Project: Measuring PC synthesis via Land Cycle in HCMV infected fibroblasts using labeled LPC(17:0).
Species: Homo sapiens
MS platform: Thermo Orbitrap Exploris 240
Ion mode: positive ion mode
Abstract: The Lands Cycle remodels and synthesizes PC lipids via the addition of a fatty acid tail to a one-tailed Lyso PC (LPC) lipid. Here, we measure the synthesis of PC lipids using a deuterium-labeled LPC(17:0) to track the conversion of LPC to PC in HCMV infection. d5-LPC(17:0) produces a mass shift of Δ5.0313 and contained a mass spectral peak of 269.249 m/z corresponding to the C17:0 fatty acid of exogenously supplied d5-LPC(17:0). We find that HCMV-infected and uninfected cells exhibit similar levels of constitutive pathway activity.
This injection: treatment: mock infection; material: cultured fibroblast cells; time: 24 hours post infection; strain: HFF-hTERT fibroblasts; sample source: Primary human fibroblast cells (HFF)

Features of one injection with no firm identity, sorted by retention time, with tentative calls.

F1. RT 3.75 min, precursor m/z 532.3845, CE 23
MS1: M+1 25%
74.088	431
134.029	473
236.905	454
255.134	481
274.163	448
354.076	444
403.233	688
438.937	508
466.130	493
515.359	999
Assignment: The ion is C28H54NO8+. A better scan would help confirm this. Some main peaks are unassigned, so the spectrum may be mixed.

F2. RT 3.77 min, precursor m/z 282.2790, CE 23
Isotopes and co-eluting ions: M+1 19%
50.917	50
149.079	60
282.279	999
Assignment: Ion formula probably C18H36NO+. A better scan would help confirm this.

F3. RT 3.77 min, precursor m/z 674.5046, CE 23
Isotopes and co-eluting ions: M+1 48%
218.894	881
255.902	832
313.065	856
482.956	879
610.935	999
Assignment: Likely inorganic or metal-containing ion.

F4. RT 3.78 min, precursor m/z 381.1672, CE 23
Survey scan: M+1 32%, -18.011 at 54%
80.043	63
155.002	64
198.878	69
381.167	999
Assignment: Ion formula probably C21H26NaO5+. This ion alone may not settle the call.

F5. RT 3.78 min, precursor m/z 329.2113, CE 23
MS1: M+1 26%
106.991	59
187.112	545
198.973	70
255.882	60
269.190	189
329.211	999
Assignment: Ion formula probably C21H29O3+.
Assigned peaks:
  187.112 C13H15O+
  269.190 C19H25O+ (C2H4O2 lost)
  329.211 C21H29O3+ precursor
Ranked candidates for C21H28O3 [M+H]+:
  CCc1c(C)ccc2c1C(=O)CC1C(C)(CC(=O)O)CCCC21C (0.15)
  CC(=O)C1C(O)CC2C3CCC4=CC(=O)CCC4(C)C3=CCC21C (0.04)
  other (0.81)

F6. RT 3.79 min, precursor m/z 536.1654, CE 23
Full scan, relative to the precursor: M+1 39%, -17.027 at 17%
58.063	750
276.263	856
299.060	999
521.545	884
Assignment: Likely siloxane background ion. A better scan would help confirm this.

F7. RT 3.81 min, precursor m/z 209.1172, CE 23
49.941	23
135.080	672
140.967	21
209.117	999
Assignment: Ion C12H17O3+, likely [M+H]+ of C12H16O3; structure open.
Assigned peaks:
  135.080 C9H11O+ (C3H6O2 lost)
  209.117 C12H17O3+ precursor

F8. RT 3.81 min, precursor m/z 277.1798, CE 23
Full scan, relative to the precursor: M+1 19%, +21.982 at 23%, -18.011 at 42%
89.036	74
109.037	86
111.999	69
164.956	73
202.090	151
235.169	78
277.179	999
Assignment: Ion formula probably C17H25O3+. A better scan would help confirm this.

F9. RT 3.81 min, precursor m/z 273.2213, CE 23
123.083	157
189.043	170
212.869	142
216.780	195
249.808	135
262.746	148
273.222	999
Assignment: The ion is C19H29O+. A better scan would help confirm this. The spectrum may be mixed.

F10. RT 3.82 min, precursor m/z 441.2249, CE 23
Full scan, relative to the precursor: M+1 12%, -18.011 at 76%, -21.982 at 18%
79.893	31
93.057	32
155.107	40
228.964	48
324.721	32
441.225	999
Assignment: Ion formula probably C24H34NaO6+.

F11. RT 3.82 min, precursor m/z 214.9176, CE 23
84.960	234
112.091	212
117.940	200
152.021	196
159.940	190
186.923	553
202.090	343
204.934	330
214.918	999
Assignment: Likely inorganic or metal-containing ion.

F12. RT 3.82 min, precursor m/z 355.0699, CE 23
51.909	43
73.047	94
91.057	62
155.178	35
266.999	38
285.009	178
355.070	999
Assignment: Likely siloxane background ion.

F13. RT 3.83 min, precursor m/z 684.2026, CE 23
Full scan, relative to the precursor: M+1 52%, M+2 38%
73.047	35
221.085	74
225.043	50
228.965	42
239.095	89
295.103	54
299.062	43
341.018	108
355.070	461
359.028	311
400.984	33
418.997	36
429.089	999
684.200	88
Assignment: Likely siloxane background ion.

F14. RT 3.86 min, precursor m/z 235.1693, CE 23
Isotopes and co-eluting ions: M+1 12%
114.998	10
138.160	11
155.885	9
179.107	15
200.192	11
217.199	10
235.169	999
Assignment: Ion C15H23O2+, likely [M+H]+ of C15H22O2; structure open.

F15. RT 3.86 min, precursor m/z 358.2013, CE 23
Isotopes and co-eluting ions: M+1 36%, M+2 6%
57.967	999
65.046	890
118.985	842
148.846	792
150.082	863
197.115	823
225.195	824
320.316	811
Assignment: Ion formula probably C21H28NO4+. A better scan would help confirm this. Some main peaks are unassigned, so the spectrum may be mixed.

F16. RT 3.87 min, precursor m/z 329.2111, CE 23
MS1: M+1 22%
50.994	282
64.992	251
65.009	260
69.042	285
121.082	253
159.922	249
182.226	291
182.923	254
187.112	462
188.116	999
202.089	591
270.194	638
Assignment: The ion is C21H29O3+. A better scan would help confirm this. Some main peaks are unassigned, so the spectrum may be mixed.

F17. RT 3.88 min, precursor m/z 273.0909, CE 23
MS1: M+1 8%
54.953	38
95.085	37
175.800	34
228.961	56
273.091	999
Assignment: Ion formula probably C19H13O2+. A better scan would help confirm this.

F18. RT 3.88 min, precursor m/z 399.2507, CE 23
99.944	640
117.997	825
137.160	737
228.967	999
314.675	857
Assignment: The ion is C18H40O7P+. A better scan would help confirm this. The spectrum may be mixed.

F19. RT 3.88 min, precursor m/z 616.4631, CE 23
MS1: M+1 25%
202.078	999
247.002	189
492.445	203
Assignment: Ion formula probably C30H66NO11+. A better scan would help confirm this.

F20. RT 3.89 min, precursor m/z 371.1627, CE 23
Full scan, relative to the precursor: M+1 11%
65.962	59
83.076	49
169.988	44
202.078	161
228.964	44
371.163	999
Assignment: Likely siloxane background ion. A better scan would help confirm this.

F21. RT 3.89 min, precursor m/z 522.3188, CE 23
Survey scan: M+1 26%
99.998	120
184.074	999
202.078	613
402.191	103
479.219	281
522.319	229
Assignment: Ion formula probably C25H49NO8P+. Class: Glycerophospholipids.
Assigned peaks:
  184.074 C5H15NO4P+
  522.319 C25H49NO8P+ precursor

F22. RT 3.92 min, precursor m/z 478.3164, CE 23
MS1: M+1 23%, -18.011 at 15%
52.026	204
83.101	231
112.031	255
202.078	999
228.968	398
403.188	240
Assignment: Ion formula probably C27H44NO6+. A better scan would help confirm this.
Assigned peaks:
  202.078 C16H10+•

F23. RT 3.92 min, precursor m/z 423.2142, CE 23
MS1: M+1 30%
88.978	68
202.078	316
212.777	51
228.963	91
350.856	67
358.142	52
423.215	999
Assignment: Formula candidates: C19H36O8P+ (score 0.08, explains 45%). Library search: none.

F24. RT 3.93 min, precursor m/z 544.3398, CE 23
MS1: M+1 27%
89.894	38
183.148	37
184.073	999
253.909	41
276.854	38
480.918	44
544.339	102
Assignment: A weak lead: LPC 20:4, C28H50NO7P, [M+H]+.
Assigned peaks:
  184.073 C5H15NO4P+
  544.339 C28H51NO7P+ precursor

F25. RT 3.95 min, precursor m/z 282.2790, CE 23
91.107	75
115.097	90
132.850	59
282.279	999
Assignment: Ion formula probably C18H36NO+. The spectrum may be mixed.

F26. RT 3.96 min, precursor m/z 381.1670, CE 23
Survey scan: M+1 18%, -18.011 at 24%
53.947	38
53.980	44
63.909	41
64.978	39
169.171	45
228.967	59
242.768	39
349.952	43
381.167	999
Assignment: Ion formula probably C21H26NaO5+. This ion alone may not settle the call.

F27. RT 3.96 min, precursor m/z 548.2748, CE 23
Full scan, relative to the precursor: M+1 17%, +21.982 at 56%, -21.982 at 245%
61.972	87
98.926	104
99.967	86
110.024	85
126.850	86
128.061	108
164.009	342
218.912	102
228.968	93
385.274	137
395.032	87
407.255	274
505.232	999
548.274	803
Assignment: A weak lead: LPE 22:6, C27H44NO7P, [M+Na]+.
Assigned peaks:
  110.024 C5H4NO2+
  164.009 C2H8NNaO4P+
  385.274 C25H37O3+
  407.255 C25H36NaO3+
  505.232 C25H39NaO7P+ (C2H5N lost)
  548.274 C27H44NNaO7P+ precursor

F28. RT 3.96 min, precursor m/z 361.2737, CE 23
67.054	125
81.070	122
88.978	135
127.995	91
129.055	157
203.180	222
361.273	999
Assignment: Ion C23H37O3+, likely [M+H]+ of C23H36O3; structure open. The spectrum may be mixed.
Assigned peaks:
  67.054 C5H7+
  81.070 C6H9+
  129.055 C6H9O3+
  203.180 C15H23+
  361.273 C23H37O3+ precursor
Ranked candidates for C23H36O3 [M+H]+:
  Drostanolone propionate, CCC(=O)OC1CCC2C3CCC4CC(=O)C(C)CC4(C)C3CCC12C (0.49)
  other (0.51)

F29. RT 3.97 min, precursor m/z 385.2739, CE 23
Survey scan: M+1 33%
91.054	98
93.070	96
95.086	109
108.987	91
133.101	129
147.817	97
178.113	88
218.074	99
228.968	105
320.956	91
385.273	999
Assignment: The ion is C25H37O3+. A better scan would help confirm this.
